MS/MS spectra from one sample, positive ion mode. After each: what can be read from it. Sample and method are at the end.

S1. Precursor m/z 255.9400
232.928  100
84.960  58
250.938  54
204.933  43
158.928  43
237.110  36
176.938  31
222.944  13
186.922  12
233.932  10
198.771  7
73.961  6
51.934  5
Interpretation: Likely inorganic or metal-containing ion. Retention time: 188 s.

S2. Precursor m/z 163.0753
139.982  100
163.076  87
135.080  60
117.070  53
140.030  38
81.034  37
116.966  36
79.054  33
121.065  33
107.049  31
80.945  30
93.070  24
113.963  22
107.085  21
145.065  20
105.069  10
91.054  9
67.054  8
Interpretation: Ion formula C10H11O2+; adduct and structure open. This scan alone may not settle the call. Retention time: 179 s.
Assigned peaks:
m/z 67.054 C5H7+ loss of C5H4O2
m/z 79.054 C6H7+ loss of C4H4O2
m/z 81.034 C5H5O+ loss of C5H6O
m/z 91.054 C7H7+ loss of C3H4O2
m/z 93.070 C7H9+ loss of C3H2O2
m/z 105.069 C8H9+ loss of C2H2O2
m/z 107.049 C7H7O+ loss of C3H4O
m/z 107.085 C8H11+ loss of C2O2
m/z 117.070 C9H9+ loss of CH2O2
m/z 121.065 C8H9O+ loss of C2H2O
m/z 135.080 C9H11O+ loss of CO
m/z 145.065 C10H9O+ loss of H2O
m/z 163.076 C10H11O2+ (precursor)

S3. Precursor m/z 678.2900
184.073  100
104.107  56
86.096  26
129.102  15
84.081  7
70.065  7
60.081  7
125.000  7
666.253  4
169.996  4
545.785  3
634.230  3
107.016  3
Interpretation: Low-mass fragments fit 129.102 C6H13N2O+, 104.107 C5H14NO+, 86.096 C5H12N+, 84.081 C5H10N+, 70.065 C4H8N+, 60.081 C3H10N+. Commonly read as 104.107 (choline), though other structures fit. Retention time: 180 s.

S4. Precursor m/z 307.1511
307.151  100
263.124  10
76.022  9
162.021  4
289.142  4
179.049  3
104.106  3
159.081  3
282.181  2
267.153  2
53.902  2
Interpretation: Ion formula C15H24NaO5+; adduct and structure open. Retention time: 188 s.

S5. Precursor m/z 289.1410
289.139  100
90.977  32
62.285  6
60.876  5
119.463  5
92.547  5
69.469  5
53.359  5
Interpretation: Ion formula probably C15H22NaO4+. This scan alone may not settle the call. Retention time: 179 s.

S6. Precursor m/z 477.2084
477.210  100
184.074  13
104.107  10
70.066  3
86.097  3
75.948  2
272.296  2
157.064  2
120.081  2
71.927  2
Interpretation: Low-mass fragments fit 120.081 C8H10N+, 104.107 C5H14NO+, 86.097 C5H12N+, 70.066 C4H8N+. Commonly read as 104.107 (choline), 70.066 (proline immonium), though other structures fit. Retention time: 180 s.

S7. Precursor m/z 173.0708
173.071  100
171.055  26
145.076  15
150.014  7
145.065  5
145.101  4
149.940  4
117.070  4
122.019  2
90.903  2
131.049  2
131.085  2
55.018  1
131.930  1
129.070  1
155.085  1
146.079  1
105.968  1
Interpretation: Ion formula C10H9N2O+; adduct and structure open. Retention time: 179 s.

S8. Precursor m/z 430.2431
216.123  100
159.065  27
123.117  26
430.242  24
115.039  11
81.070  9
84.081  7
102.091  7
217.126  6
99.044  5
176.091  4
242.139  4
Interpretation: [M+H]+ of C21H35NO8, probably COC(=O)CCC(=O)OCCN1C(C)(C)CC(OC(=O)CCC(=O)OC)CC1(C)C. Likely class: Carboxylic acids and derivatives. Retention time: 186 s.
Candidates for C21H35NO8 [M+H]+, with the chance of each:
COC(=O)CCC(=O)OCCN1C(C)(C)CC(OC(=O)CCC(=O)OC)CC1(C)C: 0.78
not listed: 0.22
Assigned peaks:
m/z 81.070 C6H9+
m/z 84.081 C5H10N+ tetrahydropyridinium (piperidine type)
m/z 99.044 C5H7O2+
m/z 102.091 C5H12NO+
m/z 115.039 C5H7O3+
m/z 123.117 C9H15+
m/z 159.065 C7H11O4+
m/z 176.091 C7H14NO4+
m/z 216.123 C10H18NO4+
m/z 430.242 C21H36NO8+ (precursor)

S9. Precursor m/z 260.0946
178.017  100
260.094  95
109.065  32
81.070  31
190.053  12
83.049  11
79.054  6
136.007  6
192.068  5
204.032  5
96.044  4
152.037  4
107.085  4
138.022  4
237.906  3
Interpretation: Ranked ion formulas (unconfirmed): C11H18NO4S+ 0.62. The first would be C11H17NO4S as [M+H]+. If C11H18NO4S+: peaks explained: 204.032 C7H10NO4S+, 192.068 C7H14NO3S+, 190.053 C7H12NO3S+, 178.017 C5H8NO4S+, 152.037 C4H10NO3S+, 136.007 C3H6NO3S+, 109.065 C7H9O+, 107.085 C8H11+, 96.044 C5H6NO+, 83.049 C5H7O+, 81.070 C6H9+, 79.054 C6H7+. Retention time: 185 s.

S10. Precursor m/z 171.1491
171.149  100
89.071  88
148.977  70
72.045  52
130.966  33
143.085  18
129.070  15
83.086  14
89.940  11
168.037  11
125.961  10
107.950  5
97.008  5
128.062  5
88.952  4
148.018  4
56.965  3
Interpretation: [M+H]+ of C9H18N2O; best candidate, uncertain: 3-Cyclohexyl-1,1-dimethylurea, CN(C)C(=O)NC1CCCCC1. Retention time: 191 s.

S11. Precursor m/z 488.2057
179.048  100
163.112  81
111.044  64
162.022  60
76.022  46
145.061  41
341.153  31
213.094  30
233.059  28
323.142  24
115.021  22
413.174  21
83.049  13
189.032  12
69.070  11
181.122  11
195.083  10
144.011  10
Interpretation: Ion formula probably C21H34N3O8S+. Retention time: 181 s.
Assigned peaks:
m/z 69.070 C5H9+
m/z 76.022 C2H6NS+
m/z 83.049 C5H7O+
m/z 111.044 C6H7O2+
m/z 115.021 C5H7OS+
m/z 144.011 C5H6NO2S+
m/z 145.061 C5H9N2O3+
m/z 162.022 C5H8NO3S+
m/z 163.112 C11H15O+
m/z 181.122 C11H17O2+
m/z 189.032 C6H9N2O3S+
m/z 195.083 C11H15OS+
m/z 213.094 C11H17O2S+
m/z 323.142 C16H23N2O3S+ loss of C5H11NO5
m/z 341.153 C16H25N2O4S+ loss of C5H9NO4
m/z 413.174 C19H29N2O6S+ loss of C2H5NO2

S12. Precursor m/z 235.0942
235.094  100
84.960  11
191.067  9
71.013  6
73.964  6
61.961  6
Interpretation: Ion formula probably C11H16NaO4+. This scan alone may not settle the call. Retention time: 178 s.

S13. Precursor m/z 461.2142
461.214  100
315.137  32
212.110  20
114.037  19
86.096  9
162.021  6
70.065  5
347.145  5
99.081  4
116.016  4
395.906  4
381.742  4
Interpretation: Low-mass fragments fit 99.081 C6H11O+, 86.096 C5H12N+, 70.065 C4H8N+. Commonly read as 86.096 (leucine or isoleucine immonium), though other structures fit. Retention time: 186 s.

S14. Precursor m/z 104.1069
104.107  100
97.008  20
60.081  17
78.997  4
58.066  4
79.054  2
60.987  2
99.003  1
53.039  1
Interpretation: Ion formula C5H14NO+; adduct and structure open. Retention time: 188 s.

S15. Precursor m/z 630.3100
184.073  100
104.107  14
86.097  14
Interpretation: Ranked ion formulas (unconfirmed): C30H48NO13+ 0.60. Low-mass fragments fit 104.107 C5H14NO+, 86.097 C5H12N+. Retention time: 195 s.

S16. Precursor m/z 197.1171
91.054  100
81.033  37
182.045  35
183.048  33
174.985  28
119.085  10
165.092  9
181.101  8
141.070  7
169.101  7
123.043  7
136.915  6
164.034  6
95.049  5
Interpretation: Ion formula C11H17O3+; adduct and structure open. This scan alone may not settle the call. Retention time: 191 s.
Assigned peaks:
m/z 81.033 C5H5O+ loss of C6H12O2
m/z 91.054 C7H7+ loss of C4H10O3
m/z 95.049 C6H7O+ loss of C5H10O2
m/z 119.085 C9H11+ loss of C2H6O3
m/z 123.043 C7H7O2+ loss of C4H10O
m/z 165.092 C10H13O2+ loss of CH4O

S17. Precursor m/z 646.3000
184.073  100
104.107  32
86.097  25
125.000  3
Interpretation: Low-mass fragments fit 104.107 C5H14NO+, 86.097 C5H12N+. Commonly read as 104.107 (choline), though other structures fit. Retention time: 186 s.

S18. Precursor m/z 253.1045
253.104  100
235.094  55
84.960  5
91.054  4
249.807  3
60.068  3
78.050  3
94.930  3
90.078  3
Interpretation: Ion formula probably C11H18NaO5+. This scan alone may not settle the call. Retention time: 181 s.
Assigned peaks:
m/z 91.054 C7H7+ loss of C4H11NaO5
m/z 235.094 C11H16NaO4+ loss of H2O
m/z 253.104 C11H18NaO5+ (precursor)

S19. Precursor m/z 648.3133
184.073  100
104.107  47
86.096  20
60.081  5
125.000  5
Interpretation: Ion formula probably C28H52NNaO12P+. Another ion of the same compound would help confirm this. Retention time: 183 s.
Assigned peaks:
m/z 60.081 C3H10N+
m/z 86.096 C5H12N+
m/z 104.107 C5H14NO+

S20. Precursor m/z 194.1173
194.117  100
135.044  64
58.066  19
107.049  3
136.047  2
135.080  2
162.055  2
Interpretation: [M]+ of C11H16NO2; best candidate, uncertain: (4-carboxyphenyl)methyl-trimethylazanium, C[N+](C)(C)Cc1ccc(C(=O)O)cc1. Retention time: 187 s.
Candidates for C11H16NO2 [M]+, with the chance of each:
(4-carboxyphenyl)methyl-trimethylazanium, C[N+](C)(C)Cc1ccc(C(=O)O)cc1: 0.57
(3-carboxyphenyl)methyl-trimethylazanium, C[N+](C)(C)Cc1cccc(C(=O)O)c1: 0.06
not listed: 0.37
Assigned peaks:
m/z 58.066 C3H8N+ loss of C8H8O2
m/z 107.049 C7H7O+ loss of C4H9NO
m/z 135.044 C8H7O2+ loss of C3H9N
m/z 194.117 C11H16NO2+ (precursor)

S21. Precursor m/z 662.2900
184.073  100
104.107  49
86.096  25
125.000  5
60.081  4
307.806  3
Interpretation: Ranked ion formulas (unconfirmed): C35H45NNaO10+ 0.12. Low-mass fragments fit 104.107 C5H14NO+, 86.096 C5H12N+. Commonly read as 104.107 (choline), though other structures fit. Retention time: 197 s.

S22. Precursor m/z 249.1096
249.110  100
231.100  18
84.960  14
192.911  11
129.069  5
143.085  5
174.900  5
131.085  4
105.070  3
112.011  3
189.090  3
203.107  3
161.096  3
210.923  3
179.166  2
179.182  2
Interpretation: Ion formula probably C12H18NaO4+. This scan alone may not settle the call. Retention time: 187 s.

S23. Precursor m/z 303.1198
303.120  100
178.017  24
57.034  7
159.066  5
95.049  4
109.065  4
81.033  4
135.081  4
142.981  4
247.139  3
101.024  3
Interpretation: Ion formula probably C15H20NaO5+. Retention time: 187 s.
Assigned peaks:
m/z 57.034 C3H5O+
m/z 81.033 C5H5O+
m/z 95.049 C6H7O+
m/z 101.024 C4H5O3+
m/z 109.065 C7H9O+ loss of C8H11NaO4
m/z 135.081 C9H11O+ loss of C6H9NaO4
m/z 159.066 C7H11O4+ loss of C8H9NaO
m/z 303.120 C15H20NaO5+ (precursor)

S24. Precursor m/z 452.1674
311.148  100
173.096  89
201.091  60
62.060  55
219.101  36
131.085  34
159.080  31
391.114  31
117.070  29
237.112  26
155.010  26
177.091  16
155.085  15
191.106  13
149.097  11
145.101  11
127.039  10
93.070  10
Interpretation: Ranked ion formulas (unconfirmed): C18H31NO10P+ 0.31; C23H27NNaO7+ 0.20. Low-mass fragments fit 155.085 C12H11+, 145.101 C11H13+, 131.085 C10H11+, 127.039 C6H7O3+, 117.070 C9H9+, 93.070 C7H9+, 62.060 C2H8NO+. Retention time: 178 s.

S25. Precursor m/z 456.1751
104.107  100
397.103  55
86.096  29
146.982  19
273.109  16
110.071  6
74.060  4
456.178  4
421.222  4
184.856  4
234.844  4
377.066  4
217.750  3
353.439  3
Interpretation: Ranked ion formulas (unconfirmed): C23H26N3O7+ 0.45. Losses from the precursor: C3H9N to 397.103. Low-mass fragments fit 110.071 C5H8N3+, 104.107 C5H14NO+, 86.096 C5H12N+. Commonly read as 104.107 (choline), 86.096 (leucine or isoleucine immonium), though other structures fit. Retention time: 180 s.

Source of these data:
Organism: Mus musculus
Instrument: Q Exactive
Preparation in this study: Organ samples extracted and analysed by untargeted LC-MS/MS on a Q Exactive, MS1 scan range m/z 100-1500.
Material: heart
Sex: female
Project: ABX 3D Mouse Plates 22-28
